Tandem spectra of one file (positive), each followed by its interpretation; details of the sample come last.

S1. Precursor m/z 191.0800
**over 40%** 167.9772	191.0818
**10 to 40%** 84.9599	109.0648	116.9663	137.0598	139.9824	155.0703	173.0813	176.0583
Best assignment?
Likely formula C10H10N2O2 ([M+H]+, ion C10H11N2O2+). Retention time: 48 s.

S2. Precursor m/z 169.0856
**over 40%** 81.0702 [C6H9+]	84.9599	95.0857 [C7H11+]	107.0493 [C7H7O+]	109.0650 [C7H9O+]	123.0806 [C8H11O+]	128.9509	146.9617	151.0758 [C9H11O2+]	169.0855 [precursor]
Best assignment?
Likely formula C9H12O3 ([M+H]+, ion C9H13O3+). Retention time: 33 s.

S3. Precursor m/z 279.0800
**over 40%** 149.0236 [C8H5O3+]
**10 to 40%** 57.0705 [C4H9+]	279.0823 [precursor]
**up to 10%** 84.9598	99.0440 [C5H7O2+]	116.0708 [C5H10NO2+]	150.0266	200.9186	227.0918	256.9083
What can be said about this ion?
Likely formula C13H14N2O3S ([M+H]+, ion C13H15N2O3S+). Retention time: 44 s.

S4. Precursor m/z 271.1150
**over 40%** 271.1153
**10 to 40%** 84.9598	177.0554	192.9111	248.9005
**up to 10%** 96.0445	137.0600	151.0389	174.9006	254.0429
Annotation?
No formula scored well. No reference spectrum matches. Retention time: 40 s.

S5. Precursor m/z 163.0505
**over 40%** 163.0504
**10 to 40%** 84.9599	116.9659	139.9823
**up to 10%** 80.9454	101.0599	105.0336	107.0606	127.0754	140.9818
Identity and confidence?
Small ions: 107.0606 C6H7N2+. No formula scored well. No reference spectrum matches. Retention time: 27 s.

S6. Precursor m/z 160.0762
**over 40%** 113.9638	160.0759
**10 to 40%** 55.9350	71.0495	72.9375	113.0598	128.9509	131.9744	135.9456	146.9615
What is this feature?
Best ion formula, uncertain: C10H10NO+. Much of the strong signal is not assigned to this ion. Retention time: 32 s.

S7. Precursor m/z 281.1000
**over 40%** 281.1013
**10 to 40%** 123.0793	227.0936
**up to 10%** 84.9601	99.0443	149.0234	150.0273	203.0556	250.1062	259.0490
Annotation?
No formula scored well. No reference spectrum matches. Retention time: 37 s.

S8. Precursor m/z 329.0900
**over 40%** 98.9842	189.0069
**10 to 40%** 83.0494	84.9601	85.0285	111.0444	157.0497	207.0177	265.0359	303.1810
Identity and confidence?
Small ions: 85.0285 C4H5O2+. Candidate ion formulas, none certain: C13H18N2O6P+, score 0.22; C14H18ClN2O5+, score 0.10. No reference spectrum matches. Retention time: 28 s.

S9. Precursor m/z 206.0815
**over 40%** 206.0815 [precursor]
**10 to 40%** 69.0339 [C4H5O+]	73.0288 [C3H5O2+]	97.0286 [C5H5O2+]	115.0391 [C5H7O3+]	143.0340	160.0759 [C10H10NO+]	188.0708 [C11H10NO2+]
**up to 10%** 85.0286 [C4H5O2+]	178.0862 [C10H12NO2+]
Best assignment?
Best ion formula, uncertain: C11H12NO3+. Retention time: 27 s.

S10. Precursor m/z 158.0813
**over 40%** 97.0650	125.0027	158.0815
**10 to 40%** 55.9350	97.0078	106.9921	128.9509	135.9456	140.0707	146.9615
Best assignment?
Composition C7H12NO3+; not identified further. Much of the strong signal is not assigned to this ion. Retention time: 26 s.

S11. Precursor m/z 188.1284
**over 40%** 55.9350	67.0547 [C5H7+]	81.0701 [C6H9+]	85.0286 [C4H5O2+]	109.1013 [C8H13+]	116.9522	119.9755	123.9456	163.9406	170.1179 [C9H16NO2+]
Identity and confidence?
Likely formula C9H17NO3 ([M+H]+, ion C9H18NO3+). Retention time: 46 s.

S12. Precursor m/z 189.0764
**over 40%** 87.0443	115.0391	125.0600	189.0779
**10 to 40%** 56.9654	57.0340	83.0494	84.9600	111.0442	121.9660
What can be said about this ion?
Precursor loses CH2O2 + H2O to 125.0600, C5H8O4 to 57.0340. Small ions: 115.0391 C5H7O3+, 87.0443 C4H7O2+, 57.0340 C3H5O+. No formula scored well. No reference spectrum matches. Retention time: 35 s.

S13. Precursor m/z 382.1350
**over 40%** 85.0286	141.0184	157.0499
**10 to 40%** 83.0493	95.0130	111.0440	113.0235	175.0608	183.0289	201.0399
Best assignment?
Small ions: 113.0235 C5H5O3+, 95.0130 C5H3O2+, 85.0286 C4H5O2+. No formula scored well. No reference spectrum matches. Retention time: 27 s.

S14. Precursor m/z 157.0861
**over 40%** 97.0649 [C6H9O+]	125.0027
**10 to 40%** 97.0078	97.0286 [C5H5O2+]	106.9921	111.0806 [C7H11O+]	139.0391	139.0755 [C8H11O2+]	157.0861 [precursor]
**up to 10%** 93.0700 [C7H9+]
Identity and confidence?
Likely formula C8H12O3 ([M+H]+, ion C8H13O3+). Retention time: 29 s.
Candidates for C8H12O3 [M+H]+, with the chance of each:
6-(2-oxopropyl)oxan-2-one, CC(=O)CC1CCCC(=O)O1 0.04
5-butanoyloxolan-2-one, CCCC(=O)C1CCC(=O)O1 0.04
3-(3-oxobutyl)oxolan-2-one, CC(=O)CCC1CCOC1=O 0.03
something else 0.89

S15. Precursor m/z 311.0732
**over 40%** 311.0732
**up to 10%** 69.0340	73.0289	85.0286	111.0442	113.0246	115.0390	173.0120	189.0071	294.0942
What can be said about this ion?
Composition C12H16NaO8+; not identified further. This scan alone may not settle the call. Retention time: 30 s.

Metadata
Mass spectrometer: Q Exactive
This injection: material: bedding; run type: medium control
Data set: ONR RatStudy
